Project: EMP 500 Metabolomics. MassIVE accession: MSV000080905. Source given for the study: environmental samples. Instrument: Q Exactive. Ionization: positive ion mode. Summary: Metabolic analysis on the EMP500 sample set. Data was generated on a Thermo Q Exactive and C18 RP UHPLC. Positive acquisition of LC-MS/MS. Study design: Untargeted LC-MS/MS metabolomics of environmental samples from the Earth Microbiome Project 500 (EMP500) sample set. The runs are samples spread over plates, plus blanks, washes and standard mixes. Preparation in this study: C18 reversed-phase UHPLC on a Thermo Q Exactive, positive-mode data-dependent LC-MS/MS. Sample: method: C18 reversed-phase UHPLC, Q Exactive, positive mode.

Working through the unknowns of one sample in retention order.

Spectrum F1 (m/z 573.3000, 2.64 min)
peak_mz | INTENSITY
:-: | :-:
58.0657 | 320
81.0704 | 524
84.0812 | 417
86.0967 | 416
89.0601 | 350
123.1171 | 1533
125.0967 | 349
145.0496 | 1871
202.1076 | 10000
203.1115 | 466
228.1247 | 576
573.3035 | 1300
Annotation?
Low-mass fragments fit 123.1171 C9H15+, 81.0704 C6H9+. No confident formula. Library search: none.

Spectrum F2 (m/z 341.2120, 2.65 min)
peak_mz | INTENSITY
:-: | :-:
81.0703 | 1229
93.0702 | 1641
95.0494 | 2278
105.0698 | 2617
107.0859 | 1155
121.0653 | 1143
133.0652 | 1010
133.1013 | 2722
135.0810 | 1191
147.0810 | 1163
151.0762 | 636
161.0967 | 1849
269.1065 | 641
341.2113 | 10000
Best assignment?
Low-mass fragments fit 135.0810 C9H11O+, 133.1013 C10H13+, 121.0653 C8H9O+, 107.0859 C8H11+, 105.0698 C8H9+, 93.0702 C7H9+, 81.0703 C6H9+. No confident formula. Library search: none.

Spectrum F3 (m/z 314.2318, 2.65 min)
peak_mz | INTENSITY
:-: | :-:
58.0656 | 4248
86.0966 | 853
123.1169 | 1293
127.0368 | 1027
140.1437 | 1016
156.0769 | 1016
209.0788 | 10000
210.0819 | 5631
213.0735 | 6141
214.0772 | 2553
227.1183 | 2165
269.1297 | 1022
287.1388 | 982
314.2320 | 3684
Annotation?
Tentative composition C17H32NO4+. A better scan would help confirm this.

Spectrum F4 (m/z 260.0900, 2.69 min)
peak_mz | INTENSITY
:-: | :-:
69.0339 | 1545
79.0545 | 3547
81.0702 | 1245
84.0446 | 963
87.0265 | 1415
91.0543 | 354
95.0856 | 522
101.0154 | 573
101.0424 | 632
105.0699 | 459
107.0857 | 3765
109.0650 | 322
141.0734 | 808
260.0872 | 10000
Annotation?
Low-mass fragments fit 107.0857 C8H11+, 105.0699 C8H9+, 95.0856 C7H11+, 91.0543 C7H7+, 84.0446 C4H6NO+, 81.0702 C6H9+, 79.0545 C6H7+, 69.0339 C4H5O+. Ranked ion formulas (unconfirmed): C8H23NO2PS2+ (score 0.30, explains 92%). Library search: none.

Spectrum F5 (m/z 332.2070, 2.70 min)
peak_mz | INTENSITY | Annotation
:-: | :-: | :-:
56.0500 | 2903 | C3H6N+
72.0812 | 388 | 
74.0604 | 302 | 
81.0701 | 494 | C6H9+
118.0864 | 10000 | C5H12NO2+
120.0656 | 626 | C4H10NO3+
123.1170 | 1503 | C9H15+
124.1123 | 9551 | C8H14N+
125.1157 | 335 | 
144.1024 | 458 | C7H14NO2+
256.1545 | 2207 | C13H22NO4+ (C3H8O2 lost)
332.2071 | 5054 | C16H30NO6+ (precursor)
Which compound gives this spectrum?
Likely formula C16H29NO6 ([M+H]+, ion C16H30NO6+).

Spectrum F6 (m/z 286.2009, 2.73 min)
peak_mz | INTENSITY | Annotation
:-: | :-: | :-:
57.0704 | 2084 | C4H9+
72.0812 | 10000 | C4H10N+
76.0396 | 1943 | C2H6NO2+
81.0701 | 524 | C6H9+
84.9600 | 1019 | 
85.0651 | 1857 | C5H9O+
93.0701 | 524 | C7H9+
95.0856 | 519 | C7H11+
123.0810 | 388 | 
123.1167 | 616 | C9H15+
184.1336 | 9292 | C10H18NO2+
194.9039 | 463 | 
222.9003 | 1500 | 
240.9101 | 3071 | 
What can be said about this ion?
Tentative composition C15H28NO4+. A better scan would help confirm this.

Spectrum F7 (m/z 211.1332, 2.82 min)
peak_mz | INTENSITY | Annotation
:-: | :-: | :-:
81.0338 | 5234 | C5H5O+
81.0703 | 3955 | C6H9+
95.0489 | 5146 | C6H7O+
95.0860 | 4353 | C7H11+
107.0862 | 3860 | C8H11+
109.0648 | 3311 | C7H9O+
109.1017 | 3288 | C8H13+
119.0860 | 4242 | C9H11+ (C3H8O3 lost)
123.1170 | 10000 | C9H15+ (C3H4O3 lost)
133.1017 | 3971 | C10H13+ (C2H6O3 lost)
151.1119 | 5981 | C10H15O+ (C2H4O2 lost)
168.0769 | 4978 | 
179.1069 | 5892 | C11H15O2+ (CH4O lost)
193.1221 | 5088 | C12H17O2+ (H2O lost)
What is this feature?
Composition C12H19O3+; not identified further. A better scan would help confirm this.

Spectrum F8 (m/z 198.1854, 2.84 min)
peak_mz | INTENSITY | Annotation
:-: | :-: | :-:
55.0548 | 3789 | C4H7+
69.0702 | 4390 | C5H9+
74.9312 | 10000 | 
81.0700 | 4578 | C6H9+
83.0857 | 8179 | C6H11+
97.1013 | 6831 | C7H13+
100.0759 | 3484 | C5H10NO+ (C7H14 lost)
107.0856 | 3711 | C8H11+ (C4H13NO lost)
121.1013 | 4053 | C9H13+ (C3H11NO lost)
133.9682 | 6929 | 
151.9788 | 4788 | 
163.1486 | 9224 | C12H19+ (H2O + NH3 lost)
181.1589 | 5107 | C12H21O+ (NH3 lost)
198.1855 | 7383 | C12H24NO+ (precursor)
What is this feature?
Composition C12H24NO+; not identified further.

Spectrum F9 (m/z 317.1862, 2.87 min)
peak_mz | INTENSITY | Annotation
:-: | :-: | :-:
58.0657 | 569 | C3H8N+
81.0702 | 743 | C6H9+
86.0603 | 757 | C4H8NO+
91.0543 | 3677 | C7H7+
95.0857 | 690 | C7H11+
105.0702 | 668 | C8H9+
143.0855 | 1779 | C11H11+
174.1278 | 1205 | C12H16N+
188.1069 | 1740 | C12H14NO+
200.1070 | 915 | C13H14NO+
216.1023 | 10000 | C13H14NO2+
217.1057 | 735 | 
246.1489 | 1655 | C15H20NO2+ (C3H5NO lost)
317.1841 | 2076 | C18H25N2O3+ (precursor)
Identity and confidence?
Tentative composition C18H25N2O3+.

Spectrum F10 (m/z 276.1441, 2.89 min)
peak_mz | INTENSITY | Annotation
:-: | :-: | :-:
69.0339 | 10000 | C4H5O+
81.0703 | 1523 | C6H9+
87.0444 | 1131 | C4H7O2+
93.0703 | 1289 | C7H9+
95.0858 | 612 | C7H11+
107.0859 | 741 | C8H11+
133.0502 | 1091 | C5H9O4+
155.0708 | 3169 | C8H11O3+
157.0499 | 6455 | C7H9O4+
202.1081 | 1600 | C9H16NO4+ (C3H6O2 lost)
230.8816 | 3533 | 
241.1806 | 759 | 
248.8923 | 1259 | 
259.1189 | 683 | C12H19O6+ (NH3 lost)
Identity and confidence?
Tentative composition C12H22NO6+.

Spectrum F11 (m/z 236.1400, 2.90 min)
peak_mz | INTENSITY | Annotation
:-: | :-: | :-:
57.0705 | 327 | 
81.0702 | 376 | 
96.0212 | 974 | C2H7ClNO+
123.1168 | 809 | C9H15+
136.0526 | 7725 | C5H11ClNO+
142.1229 | 10000 | C8H16NO+ (C3H7ClO lost)
159.1171 | 421 | 
180.0791 | 656 | C7H15ClNO2+ (C4H8 lost)
236.1419 | 9600 | C11H23ClNO2+ (precursor)
Annotation?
Tentative composition C11H23ClNO2+. A better scan would help confirm this.
Possible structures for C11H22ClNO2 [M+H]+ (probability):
- CC1(C)CC(O)CC(C)(C)N1OCCCl (in silico): 12%
- other: 88%

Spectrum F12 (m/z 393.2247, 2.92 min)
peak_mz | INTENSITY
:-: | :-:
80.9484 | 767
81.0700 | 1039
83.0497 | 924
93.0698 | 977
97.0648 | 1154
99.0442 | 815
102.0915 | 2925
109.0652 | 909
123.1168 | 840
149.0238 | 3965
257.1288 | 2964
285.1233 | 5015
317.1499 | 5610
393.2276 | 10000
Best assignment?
Tentative composition C22H33O6+. A better scan would help confirm this. Some main peaks are unassigned, so the spectrum may be mixed.

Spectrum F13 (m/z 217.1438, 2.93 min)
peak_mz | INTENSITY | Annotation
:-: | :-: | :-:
55.0551 | 2647 | C4H7+
69.0706 | 8947 | C5H9+
81.0703 | 2214 | C6H9+
93.0700 | 2661 | C7H9+
95.0858 | 2562 | C7H11+
134.8871 | 2658 | 
135.1172 | 10000 | C10H15+ (CH6O4 lost)
152.8977 | 5984 | 
153.1279 | 3209 | C10H17O+ (CH2O2 + H2O lost)
155.0710 | 6247 | C8H11O3+ (C3H10O lost)
156.1758 | 5596 | 
173.0818 | 6154 | C8H13O4+ (C3H8 lost)
177.0185 | 2287 | 
217.1441 | 2652 | C11H21O4+ (precursor)
Annotation?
[M+H]+ of C11H20O4; best candidate, uncertain: Undecanedioic acid, O=C(O)CCCCCCCCCC(=O)O.
Possible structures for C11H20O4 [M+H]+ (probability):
- Undecanedioic acid, O=C(O)CCCCCCCCCC(=O)O: 58%
- other: 42%

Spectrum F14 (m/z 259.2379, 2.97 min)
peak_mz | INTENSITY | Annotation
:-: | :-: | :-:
67.0547 | 1390 | C5H7+
81.0700 | 2900 | C6H9+
95.0856 | 5503 | C7H11+
97.0651 | 1301 | C6H9O+
119.0857 | 1320 | C9H11+
121.1014 | 1927 | C9H13+
135.1169 | 1672 | C10H15+
161.1330 | 4810 | 
179.1436 | 4277 | 
197.1541 | 3215 | 
214.1804 | 10000 | C12H24NO2+ (C2H7N lost)
215.0528 | 1580 | 
215.1648 | 3408 | 
245.1387 | 2042 | 
Best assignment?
Likely formula C14H30N2O2 ([M+H]+, ion C14H31N2O2+). A better scan would help confirm this.

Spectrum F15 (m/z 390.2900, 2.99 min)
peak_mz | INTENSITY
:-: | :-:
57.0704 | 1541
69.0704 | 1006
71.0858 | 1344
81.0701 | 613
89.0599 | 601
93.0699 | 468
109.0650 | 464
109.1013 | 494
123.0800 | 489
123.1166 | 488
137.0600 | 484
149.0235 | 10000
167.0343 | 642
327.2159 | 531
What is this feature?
Low-mass fragments fit 89.0599 C4H9O2+, 81.0701 C6H9+, 71.0858 C5H11+, 69.0704 C5H9+, 57.0704 C4H9+. No confident formula. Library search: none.

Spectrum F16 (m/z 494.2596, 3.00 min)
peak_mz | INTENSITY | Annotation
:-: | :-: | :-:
69.0338 | 10000 | C4H5O+
86.0965 | 354 | 
87.0440 | 2339 | C4H7O2+
89.0597 | 923 | C4H9O2+
133.0651 | 2656 | C9H9O+
155.0704 | 4465 | C8H11O3+
173.0809 | 2227 | C8H13O4+
191.0921 | 975 | C8H15O5+
259.1180 | 2076 | C12H19O6+
277.1285 | 982 | C12H21O7+
345.1559 | 535 | C16H25O8+
363.1629 | 470 | 
492.4015 | 369 | 
494.2596 | 327 | C22H40NO11+ (precursor)
Annotation?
Likely formula C22H36O11 ([M+NH4]+, ion C22H40NO11+). Class: Carboxylic acids and derivatives.
Possible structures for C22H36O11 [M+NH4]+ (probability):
- CCOC(=O)CC(C)OC(=O)CC(C)OC(=O)CC(C)OC(=O)CC(C)OC(=O)CC(C)O (in silico): 19%
- other: 81%

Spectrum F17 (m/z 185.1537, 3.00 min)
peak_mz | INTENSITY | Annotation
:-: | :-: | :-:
69.0702 | 2622 | C5H9+
81.0700 | 1292 | C6H9+
83.0857 | 2871 | C6H11+
84.9599 | 10000 | 
85.0650 | 1235 | C5H9O+
93.0699 | 1381 | C7H9+ (C4H12O2 lost)
102.9703 | 2026 | 
107.0857 | 1586 | C8H11+ (C3H10O2 lost)
109.1012 | 1469 | C8H13+ (C3H8O2 lost)
117.9796 | 1310 | 
123.1169 | 4629 | C9H15+ (C2H6O2 lost)
143.9970 | 1582 | 
149.1327 | 2732 | C11H17+ (2 H2O lost)
162.0075 | 1873 | 
What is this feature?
Likely formula C11H20O2 ([M+H]+, ion C11H21O2+).
Possible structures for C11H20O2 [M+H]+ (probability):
- undecane-2,9-dione, CCC(=O)CCCCCCC(C)=O: 10%
- CCC(=O)C1(C)CC(O)CC1(C)C: 4%
- other: 86%

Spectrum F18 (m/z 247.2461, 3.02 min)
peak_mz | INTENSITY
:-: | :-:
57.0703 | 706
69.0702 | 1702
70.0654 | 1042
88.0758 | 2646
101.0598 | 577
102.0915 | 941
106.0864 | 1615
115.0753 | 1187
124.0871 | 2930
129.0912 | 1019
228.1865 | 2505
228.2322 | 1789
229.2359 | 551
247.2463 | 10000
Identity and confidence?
Tentative composition C14H32NO2+. The selected precursor is its M+1 isotope peak.

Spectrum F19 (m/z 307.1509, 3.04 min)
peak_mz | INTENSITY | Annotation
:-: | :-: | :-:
79.0548 | 466 | C6H7+
80.9484 | 1197 | 
81.0701 | 1462 | C6H9+
89.0596 | 506 | C4H9O2+
97.0649 | 775 | C6H9O+
107.0492 | 782 | C7H7O+
109.0651 | 1388 | C7H9O+
109.1015 | 558 | C8H13+
133.1014 | 486 | C10H13+
165.0907 | 507 | C10H13O2+
266.1719 | 791 | 
284.1699 | 487 | 
289.1799 | 657 | 
307.1513 | 10000 | C15H24NaO5+ (precursor)
Which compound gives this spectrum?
Tentative composition C15H24NaO5+.

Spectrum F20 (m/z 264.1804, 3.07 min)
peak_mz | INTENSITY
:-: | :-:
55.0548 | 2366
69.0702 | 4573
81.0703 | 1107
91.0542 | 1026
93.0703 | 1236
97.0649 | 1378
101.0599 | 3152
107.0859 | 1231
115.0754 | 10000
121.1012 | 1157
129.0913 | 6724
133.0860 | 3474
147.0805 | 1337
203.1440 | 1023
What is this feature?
Ranked ion formulas (unconfirmed): C12H26NO5+ (score 0.68, explains 89%). Under C12H26NO5+: fragments: 147.0805 C10H11O+, 133.0860 C6H13O3+, 129.0913 C7H13O2+, 121.1012 C9H13+, 115.0754 C6H11O2+, 107.0859 C8H11+, 101.0599 C5H9O2+, 97.0649 C6H9O+, 93.0703 C7H9+, 91.0542 C7H7+, 81.0703 C6H9+, 69.0702 C5H9+, 55.0548 C4H7+. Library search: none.

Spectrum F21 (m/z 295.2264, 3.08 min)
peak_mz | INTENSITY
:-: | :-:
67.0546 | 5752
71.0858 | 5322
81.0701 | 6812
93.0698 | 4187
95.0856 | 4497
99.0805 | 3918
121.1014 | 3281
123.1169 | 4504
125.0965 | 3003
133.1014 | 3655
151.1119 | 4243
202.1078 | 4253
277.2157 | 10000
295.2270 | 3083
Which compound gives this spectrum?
Losses from the precursor: H2O to 277.2157. Low-mass fragments fit 133.1014 C10H13+, 123.1169 C9H15+, 121.1014 C9H13+, 95.0856 C7H11+, 93.0698 C7H9+, 81.0701 C6H9+, 71.0858 C5H11+, 67.0546 C5H7+. No confident formula. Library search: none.

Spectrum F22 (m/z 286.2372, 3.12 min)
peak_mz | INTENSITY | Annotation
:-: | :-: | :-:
57.0704 | 551 | C4H9+
88.0757 | 406 | C4H10NO+
112.0757 | 954 | C6H10NO+
140.1071 | 212 | C8H14NO+
143.0941 | 387 | 
158.0815 | 159 | C7H12NO3+
175.0155 | 2776 | 
200.2008 | 839 | C12H26NO+ (C4H6O2 lost)
228.1958 | 317 | C13H26NO2+ (C3H6O lost)
231.0780 | 709 | 
240.1959 | 1519 | C14H26NO2+ (C2H6O lost)
240.9095 | 170 | 
271.2140 | 1875 | 
286.2373 | 10000 | C16H32NO3+ (precursor)
Which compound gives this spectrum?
Tentative composition C16H32NO3+.

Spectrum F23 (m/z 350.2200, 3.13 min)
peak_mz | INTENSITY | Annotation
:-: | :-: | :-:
55.0547 | 886 | C4H7+
69.0702 | 4775 | C5H9+
83.0493 | 4255 | C5H7O+
87.0441 | 1686 | C4H7O2+
97.0648 | 3335 | C6H9O+
101.0598 | 5020 | C5H9O2+
105.0548 | 1249 | C4H9O3+
109.1013 | 764 | C8H13+
115.0754 | 10000 | C6H11O2+
119.0704 | 735 | C5H11O3+
183.1019 | 713 | C10H15O3+
197.1173 | 796 | 
201.1114 | 908 | C10H17O4+
215.1278 | 1140 | C11H19O4+
Which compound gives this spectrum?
Likely formula C16H28O7 ([M+NH4]+, ion C16H32NO7+).

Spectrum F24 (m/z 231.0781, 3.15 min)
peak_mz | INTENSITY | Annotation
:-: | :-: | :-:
57.0705 | 2944 | C4H9+
67.0546 | 417 | C5H7+
80.9481 | 928 | 
91.0544 | 525 | C7H7+
117.0700 | 395 | 
121.1010 | 437 | C9H13+
148.0866 | 543 | 
149.0718 | 510 | 
149.1329 | 1121 | 
167.1431 | 393 | 
175.0158 | 10000 | C6H8O4P+ (C4H8 lost)
189.1140 | 460 | 
189.1296 | 533 | 
212.1652 | 487 | 
Identity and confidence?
Likely formula C10H15O4P ([M+H]+, ion C10H16O4P+).
Possible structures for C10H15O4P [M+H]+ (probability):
- (4-tert-butylphenyl) dihydrogen phosphate, CC(C)(C)c1ccc(OP(=O)(O)O)cc1: 10%
- other: 90%

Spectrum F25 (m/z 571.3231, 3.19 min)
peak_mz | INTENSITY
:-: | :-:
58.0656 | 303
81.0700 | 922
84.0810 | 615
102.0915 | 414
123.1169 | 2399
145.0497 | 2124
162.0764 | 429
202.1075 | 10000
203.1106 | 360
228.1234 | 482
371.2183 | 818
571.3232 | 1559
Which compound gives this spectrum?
Low-mass fragments fit 123.1169 C9H15+, 84.0810 C5H10N+, 81.0700 C6H9+. Ranked ion formulas (unconfirmed): C28H47N2O10+ (score 0.15, explains 96%). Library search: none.

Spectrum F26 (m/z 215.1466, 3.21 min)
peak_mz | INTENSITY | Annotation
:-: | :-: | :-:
55.0547 | 1556 | C4H7+
57.0703 | 593 | C4H9+
69.0702 | 527 | C5H9+
73.0651 | 1102 | C4H9O+
77.0058 | 778 | C2H5OS+
81.0700 | 556 | C6H9+
83.0493 | 756 | C5H7O+
83.0857 | 808 | C6H11+
95.0856 | 1182 | C7H11+
101.0598 | 399 | 
109.1012 | 1417 | C8H13+
115.0754 | 1947 | 
123.1166 | 390 | C9H15+ (C3H8OS lost)
215.1466 | 10000 | C12H23OS+ (precursor)
Which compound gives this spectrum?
Tentative composition C12H23OS+. A better scan would help confirm this.

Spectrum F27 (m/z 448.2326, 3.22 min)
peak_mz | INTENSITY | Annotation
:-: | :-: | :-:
69.0339 | 1254 | C4H5O+
81.0701 | 395 | 
83.0493 | 369 | 
107.0857 | 779 | C8H11+
111.0440 | 613 | C6H7O2+
117.0699 | 3467 | C9H9+
119.0856 | 10000 | C9H11+
120.0891 | 886 | 
129.0548 | 1089 | C6H9O3+
133.0648 | 2240 | C9H9O+
135.0806 | 5776 | C9H11O+
151.0757 | 2202 | C9H11O2+
267.1383 | 396 | 
431.2057 | 373 | 
What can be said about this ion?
Likely formula C24H30O7 ([M+NH4]+, ion C24H34NO7+).

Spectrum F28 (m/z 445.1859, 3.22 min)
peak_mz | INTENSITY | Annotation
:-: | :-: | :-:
69.0338 | 1509 | C4H5O+
83.0495 | 445 | C5H7O+
85.0285 | 365 | 
107.0855 | 402 | C8H11+
111.0441 | 417 | C6H7O2+
119.0857 | 10000 | C9H11+
120.0892 | 515 | 
129.0553 | 551 | C6H9O3+
133.0649 | 1010 | C9H9O+
135.0806 | 702 | C9H11O+
147.0653 | 797 | C6H11O4+
149.0597 | 1466 | C9H9O2+
Best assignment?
Likely formula C24H28O8 ([M+H]+, ion C24H29O8+).

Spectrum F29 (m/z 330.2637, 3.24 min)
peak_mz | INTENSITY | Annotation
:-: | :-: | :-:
69.0703 | 1737 | C5H9+
72.0811 | 10000 | C4H10N+
81.0700 | 3657 | C6H9+
86.0966 | 4668 | C5H12N+
93.0698 | 2476 | C7H9+
95.0857 | 2600 | C7H11+
107.0857 | 1882 | C8H11+
109.1013 | 1809 | C8H13+
118.0864 | 5225 | C5H12NO2+
132.1024 | 2737 | C6H14NO2+
137.0963 | 2496 | C9H13O+
184.1333 | 1672 | C10H18NO2+
249.1852 | 2135 | C16H25O2+ (C2H11NO2 lost)
267.1951 | 7207 | C16H27O3+ (C2H9NO lost)
What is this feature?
[M+H]+ of C18H35NO4; probably 3-hydroxytridecanoyl 2-aminopentanoic acid, CCCCCCCCCCC(O)CC(=O)NC(CCC)C(=O)O or a near isomer.
Possible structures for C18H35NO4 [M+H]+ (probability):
- 3-hydroxytridecanoyl 2-aminopentanoic acid, CCCCCCCCCCC(O)CC(=O)NC(CCC)C(=O)O: 23%
- 3-hydroxylauroyl leucine, CCCCCCCCCC(O)CC(=O)NC(CC(C)C)C(=O)O (in silico): 3%
- other: 74%
